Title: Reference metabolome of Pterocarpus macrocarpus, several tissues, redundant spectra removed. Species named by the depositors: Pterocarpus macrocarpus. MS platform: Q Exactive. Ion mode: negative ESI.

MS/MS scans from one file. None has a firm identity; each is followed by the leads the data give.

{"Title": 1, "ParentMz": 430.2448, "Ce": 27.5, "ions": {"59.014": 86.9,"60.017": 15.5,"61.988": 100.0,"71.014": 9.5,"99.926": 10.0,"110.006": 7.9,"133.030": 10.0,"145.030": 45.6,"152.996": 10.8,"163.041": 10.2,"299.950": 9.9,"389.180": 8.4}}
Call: Ion formula probably C21H36NO8-.
Peak assignments: 163.041 C9H7O3- | 145.030 C9H5O2- | 133.030 C8H5O2- | 71.014 C3H3O2- | 59.014 C2H3O2-

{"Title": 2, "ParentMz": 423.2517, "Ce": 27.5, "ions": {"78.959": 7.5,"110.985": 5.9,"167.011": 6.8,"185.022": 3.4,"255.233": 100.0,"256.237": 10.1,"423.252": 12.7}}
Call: [M-H]- of C20H41O7P; a weak lead is CCCCCCCCCCCCCCCC(=O)OCC(O)COP(=O)(O)OC or something close to it.
Ranked candidates for C20H41O7P [M-H]-: CCCCCCCCCCCCCCCC(=O)OCC(O)COP(=O)(O)OC, p=56% | CCCCCCCCCCCCCCCC(=O)OC(CO)COP(=O)(O)OC (in silico), p=4% | (2-methoxy-3-phosphonooxypropyl) hexadecanoate, CCCCCCCCCCCCCCCC(=O)OCC(COP(=O)(O)O)OC, p=4% | none of these, p=36%
Peak assignments: 423.252 C20H40O7P- precursor | 255.233 C16H31O2- (loss of C4H9O5P) | 167.011 C4H8O5P- | 110.985 CH4O4P- | 78.959 O3P-

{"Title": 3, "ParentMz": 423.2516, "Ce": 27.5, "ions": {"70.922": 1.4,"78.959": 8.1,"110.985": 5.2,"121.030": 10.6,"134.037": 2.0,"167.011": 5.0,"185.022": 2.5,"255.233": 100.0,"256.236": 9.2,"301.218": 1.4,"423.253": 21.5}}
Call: [M-H]- of C20H41O7P; a weak lead is CCCCCCCCCCCCCCCC(=O)OCC(O)COP(=O)(O)OC or something close to it.
Ranked candidates for C20H41O7P [M-H]-: CCCCCCCCCCCCCCCC(=O)OCC(O)COP(=O)(O)OC, p=56% | CCCCCCCCCCCCCCCC(=O)OC(CO)COP(=O)(O)OC (in silico), p=4% | (2-methoxy-3-phosphonooxypropyl) hexadecanoate, CCCCCCCCCCCCCCCC(=O)OCC(COP(=O)(O)O)OC, p=4% | none of these, p=36%
Peak assignments: 423.253 C20H40O7P- precursor | 255.233 C16H31O2- (loss of C4H9O5P) | 167.011 C4H8O5P- | 121.030 C7H5O2- | 110.985 CH4O4P- | 78.959 O3P-

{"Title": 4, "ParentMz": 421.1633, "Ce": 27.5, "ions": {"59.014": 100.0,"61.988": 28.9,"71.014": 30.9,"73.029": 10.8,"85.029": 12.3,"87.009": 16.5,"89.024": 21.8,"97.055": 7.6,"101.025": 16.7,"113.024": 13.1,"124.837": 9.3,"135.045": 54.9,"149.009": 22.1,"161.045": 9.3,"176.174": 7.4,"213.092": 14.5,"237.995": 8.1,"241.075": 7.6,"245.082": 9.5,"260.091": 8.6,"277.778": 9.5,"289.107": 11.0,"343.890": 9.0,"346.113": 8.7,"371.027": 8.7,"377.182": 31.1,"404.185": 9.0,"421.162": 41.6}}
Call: By mass alone: 113.024 C5H5O3-, 101.025 C4H5O3-, 89.024 C3H5O3-, 87.009 C3H3O3-, 85.029 C4H5O2-, 73.029 C3H5O2-, 71.014 C3H3O2-, 59.014 C2H3O2-. Commonly read as 89.024 (lactate), though other structures fit.

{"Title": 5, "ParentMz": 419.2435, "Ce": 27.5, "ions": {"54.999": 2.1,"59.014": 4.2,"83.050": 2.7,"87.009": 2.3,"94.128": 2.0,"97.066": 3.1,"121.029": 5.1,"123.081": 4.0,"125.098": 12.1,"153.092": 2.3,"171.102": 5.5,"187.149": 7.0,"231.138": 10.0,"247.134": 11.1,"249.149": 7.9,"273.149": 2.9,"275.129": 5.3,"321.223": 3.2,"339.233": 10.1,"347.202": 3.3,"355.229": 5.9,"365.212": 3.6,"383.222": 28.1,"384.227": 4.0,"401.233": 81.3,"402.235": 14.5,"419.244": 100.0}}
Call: Ion C24H35O6-, likely [M-H]- of C24H36O6; structure open.

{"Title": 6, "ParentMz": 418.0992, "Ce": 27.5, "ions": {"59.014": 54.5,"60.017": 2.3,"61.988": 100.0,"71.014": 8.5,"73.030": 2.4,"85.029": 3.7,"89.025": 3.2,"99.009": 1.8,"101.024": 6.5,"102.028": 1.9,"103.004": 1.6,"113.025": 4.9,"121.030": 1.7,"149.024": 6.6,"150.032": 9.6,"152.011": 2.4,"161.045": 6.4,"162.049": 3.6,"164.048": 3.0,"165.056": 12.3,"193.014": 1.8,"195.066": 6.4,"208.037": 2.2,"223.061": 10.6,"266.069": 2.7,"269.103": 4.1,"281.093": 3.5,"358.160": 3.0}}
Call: By mass alone: 149.024 C8H5O3-, 101.024 C4H5O3-, 71.014 C3H3O2-, 59.014 C2H3O2-.

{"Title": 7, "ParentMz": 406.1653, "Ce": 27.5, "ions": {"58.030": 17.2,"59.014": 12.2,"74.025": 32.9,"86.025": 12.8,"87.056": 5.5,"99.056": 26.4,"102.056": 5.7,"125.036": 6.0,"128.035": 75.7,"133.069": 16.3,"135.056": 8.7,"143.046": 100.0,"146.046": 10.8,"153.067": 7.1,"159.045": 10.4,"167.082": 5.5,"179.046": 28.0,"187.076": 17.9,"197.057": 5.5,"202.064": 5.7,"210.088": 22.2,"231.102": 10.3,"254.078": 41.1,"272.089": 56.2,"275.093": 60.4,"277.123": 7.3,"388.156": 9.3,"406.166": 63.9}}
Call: [M-H]- of C16H29N3O7S; a weak lead is CCCCCC(O)SCC(NC(=O)CCC(N)C(=O)O)C(=O)NCC(=O)O or something close to it.
Peak assignments: 406.166 C16H28N3O7S- precursor | 388.156 C16H26N3O6S- (loss of H2O) | 277.123 C11H21N2O4S- (loss of C5H7NO3) | 272.089 C10H14N3O6- (loss of C6H14OS) | 254.078 C10H12N3O5- (loss of C6H16O2S) | 231.102 C14H15O3- (loss of C2H13N3O4S) | 210.088 C9H12N3O3- (loss of C7H16O4S) | 197.057 C8H9N2O4- | 179.046 C8H7N2O3- | 167.082 C8H11N2O2- | 159.045 C10H7O2- | 153.067 C7H9N2O2- | 146.046 C5H8NO4- | 143.046 C5H7N2O3- | 135.056 C7H7N2O- | 133.069 C6H13OS- | 128.035 C5H6NO3- | 125.036 C5H5N2O2- | 102.056 C4H8NO2- | 99.056 C4H7N2O- | 87.056 C3H7N2O- | 86.025 C3H4NO2- | 74.025 C2H4NO2- | 59.014 C2H3O2- | 58.030 C2H4NO-

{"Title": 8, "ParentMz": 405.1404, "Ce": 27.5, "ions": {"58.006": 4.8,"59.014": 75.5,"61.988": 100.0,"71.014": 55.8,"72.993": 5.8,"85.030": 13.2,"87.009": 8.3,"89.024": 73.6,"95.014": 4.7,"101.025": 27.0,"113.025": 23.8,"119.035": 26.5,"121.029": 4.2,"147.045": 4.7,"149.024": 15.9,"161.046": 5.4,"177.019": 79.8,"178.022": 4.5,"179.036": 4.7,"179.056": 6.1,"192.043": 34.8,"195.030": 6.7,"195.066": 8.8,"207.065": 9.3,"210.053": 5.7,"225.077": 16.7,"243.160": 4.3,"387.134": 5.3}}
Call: The ion is C17H25O11-.
Peak assignments: 243.160 C13H23O4- (loss of C4H2O7) | 225.077 C11H13O5- (loss of C6H12O6) | 195.066 C10H11O4- | 195.030 C9H7O5- | 192.043 C10H8O4-• | 179.056 C6H11O6- | 179.036 C9H7O4- | 177.019 C9H5O4- | 161.046 C6H9O5- | 149.024 C8H5O3- | 147.045 C9H7O2- | 121.029 C7H5O2- | 119.035 C4H7O4- | 113.025 C5H5O3- | 101.025 C4H5O3- | 95.014 C5H3O2- | 89.024 C3H5O3- | 87.009 C3H3O3- | 85.030 C4H5O2- | 72.993 C2HO3- | 71.014 C3H3O2- | 59.014 C2H3O2-

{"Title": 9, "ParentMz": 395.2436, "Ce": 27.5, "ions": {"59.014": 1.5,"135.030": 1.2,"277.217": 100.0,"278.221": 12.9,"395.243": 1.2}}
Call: Ion formula probably C22H35O6-.
Peak assignments: 395.243 C22H35O6- precursor | 277.217 C18H29O2- (loss of C4H6O4)

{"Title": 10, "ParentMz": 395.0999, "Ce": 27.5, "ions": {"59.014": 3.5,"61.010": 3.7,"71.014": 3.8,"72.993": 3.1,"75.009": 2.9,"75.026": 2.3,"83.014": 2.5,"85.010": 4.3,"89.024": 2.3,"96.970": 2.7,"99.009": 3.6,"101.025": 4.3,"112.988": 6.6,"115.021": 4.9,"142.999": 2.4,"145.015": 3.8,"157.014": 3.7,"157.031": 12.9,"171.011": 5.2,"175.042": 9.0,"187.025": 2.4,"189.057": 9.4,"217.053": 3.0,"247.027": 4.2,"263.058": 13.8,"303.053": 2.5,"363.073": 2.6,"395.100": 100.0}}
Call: Neutral losses: C5H8O4 to 263.058. By mass alone: 145.015 C5H5O5-, 142.999 C5H3O5-, 101.025 C4H5O3-, 99.009 C4H3O3-, 89.024 C3H5O3-, 83.014 C4H3O2-, 75.009 C2H3O3-, 72.993 C2HO3-, 71.014 C3H3O2-, 59.014 C2H3O2-. Commonly read as 89.024 (lactate), though other structures fit.

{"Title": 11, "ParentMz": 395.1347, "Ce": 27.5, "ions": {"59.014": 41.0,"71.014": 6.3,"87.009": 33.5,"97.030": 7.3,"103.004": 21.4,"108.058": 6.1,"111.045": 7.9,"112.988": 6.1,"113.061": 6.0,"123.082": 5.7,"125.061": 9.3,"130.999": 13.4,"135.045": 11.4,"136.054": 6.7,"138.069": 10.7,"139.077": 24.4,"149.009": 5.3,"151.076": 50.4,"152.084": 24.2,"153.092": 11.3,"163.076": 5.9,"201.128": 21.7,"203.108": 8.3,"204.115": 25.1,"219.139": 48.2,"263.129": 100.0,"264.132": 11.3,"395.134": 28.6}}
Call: Ion C19H23O9-, likely [M-H]- of C19H24O9; structure open.
Peak assignments: 395.134 C19H23O9- precursor | 219.139 C14H19O2- (loss of C5H4O7) | 204.115 C13H16O2-• | 203.108 C13H15O2- (loss of C6H8O7) | 201.128 C14H17O- (loss of C5H6O8) | 163.076 C10H11O2- | 153.092 C9H13O2- | 152.084 C9H12O2-• | 151.076 C9H11O2- | 149.009 C4H5O6- | 139.077 C8H11O2- | 138.069 C8H10O2-• | 135.045 C8H7O2- | 130.999 C4H3O5- | 125.061 C7H9O2- | 123.082 C8H11O- | 113.061 C6H9O2- | 112.988 C4HO4- | 111.045 C6H7O2- | 103.004 C3H3O4- | 97.030 C5H5O2- | 87.009 C3H3O3- | 71.014 C3H3O2- | 59.014 C2H3O2-

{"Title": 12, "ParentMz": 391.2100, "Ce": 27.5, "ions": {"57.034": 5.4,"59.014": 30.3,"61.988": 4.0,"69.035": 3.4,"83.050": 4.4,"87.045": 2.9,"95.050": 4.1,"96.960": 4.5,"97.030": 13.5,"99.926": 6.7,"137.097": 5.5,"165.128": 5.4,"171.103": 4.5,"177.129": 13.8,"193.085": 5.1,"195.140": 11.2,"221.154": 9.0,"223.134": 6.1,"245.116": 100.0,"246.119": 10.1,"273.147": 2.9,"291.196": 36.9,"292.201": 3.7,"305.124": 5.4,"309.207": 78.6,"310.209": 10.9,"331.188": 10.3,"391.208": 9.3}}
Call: By mass alone: 97.030 C5H5O2-, 59.014 C2H3O2-, 57.034 C3H5O-.

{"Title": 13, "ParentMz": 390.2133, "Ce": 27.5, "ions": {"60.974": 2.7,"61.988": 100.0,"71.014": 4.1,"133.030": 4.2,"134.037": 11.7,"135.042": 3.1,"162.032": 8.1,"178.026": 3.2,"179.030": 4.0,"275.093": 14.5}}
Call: Formula candidates: C18H32NO8- (score 0.76, explains 56%). Under C18H32NO8-: fragment formulas: 133.030 C8H5O2-, 71.014 C3H3O2-.

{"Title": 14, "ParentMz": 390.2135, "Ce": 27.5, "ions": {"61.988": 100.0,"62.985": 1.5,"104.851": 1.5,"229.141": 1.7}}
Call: Ion formula probably C18H32NO8-.

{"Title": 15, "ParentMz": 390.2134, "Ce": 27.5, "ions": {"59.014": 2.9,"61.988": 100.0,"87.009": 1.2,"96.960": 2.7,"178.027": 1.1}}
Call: Formula candidates: C18H32NO8- (score 0.89, explains 83%).

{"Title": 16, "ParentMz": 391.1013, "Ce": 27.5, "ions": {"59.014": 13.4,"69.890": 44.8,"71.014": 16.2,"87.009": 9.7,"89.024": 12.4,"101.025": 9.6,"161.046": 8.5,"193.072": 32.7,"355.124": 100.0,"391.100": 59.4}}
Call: Neutral losses: HCl to 355.124. By mass alone: 161.046 C6H9O5-, 101.025 C4H5O3-, 89.024 C3H5O3-, 87.009 C3H3O3-, 71.014 C3H3O2-, 59.014 C2H3O2-.

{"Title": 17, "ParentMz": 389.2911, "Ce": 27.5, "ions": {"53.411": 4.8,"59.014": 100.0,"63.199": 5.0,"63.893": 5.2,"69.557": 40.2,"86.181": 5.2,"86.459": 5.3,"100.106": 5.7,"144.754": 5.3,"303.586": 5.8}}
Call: Ion C21H41O6-, likely [M-H]- of C21H42O6; structure open.
Peak assignments: 59.014 C2H3O2-

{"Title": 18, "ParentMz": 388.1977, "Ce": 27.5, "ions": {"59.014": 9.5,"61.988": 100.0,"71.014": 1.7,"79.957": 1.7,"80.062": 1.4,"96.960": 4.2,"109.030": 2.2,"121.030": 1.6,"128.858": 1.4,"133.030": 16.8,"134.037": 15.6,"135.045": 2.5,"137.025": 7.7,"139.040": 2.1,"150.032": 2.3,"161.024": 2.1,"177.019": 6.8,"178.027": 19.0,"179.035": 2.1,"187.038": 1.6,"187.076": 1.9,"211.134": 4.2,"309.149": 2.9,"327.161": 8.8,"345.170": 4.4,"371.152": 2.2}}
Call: Ion formula probably C18H30NO8-.
Peak assignments: 211.134 C12H19O3- (loss of C6H11NO5) | 178.027 C9H6O4-• | 177.019 C9H5O4- | 137.025 C7H5O3- | 134.037 C8H6O2-• | 133.030 C8H5O2- | 59.014 C2H3O2-

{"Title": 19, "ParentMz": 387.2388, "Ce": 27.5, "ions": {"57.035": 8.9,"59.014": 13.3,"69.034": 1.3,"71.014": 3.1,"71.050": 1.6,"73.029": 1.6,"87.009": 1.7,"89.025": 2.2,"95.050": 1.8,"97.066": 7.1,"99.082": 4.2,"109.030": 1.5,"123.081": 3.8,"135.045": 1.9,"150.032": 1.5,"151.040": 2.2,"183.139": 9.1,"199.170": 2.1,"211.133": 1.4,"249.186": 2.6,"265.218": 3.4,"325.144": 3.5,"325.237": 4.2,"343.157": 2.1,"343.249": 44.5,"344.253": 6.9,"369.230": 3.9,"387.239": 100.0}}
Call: Ion C20H35O7-, likely [M-H]- of C20H36O7; structure open.
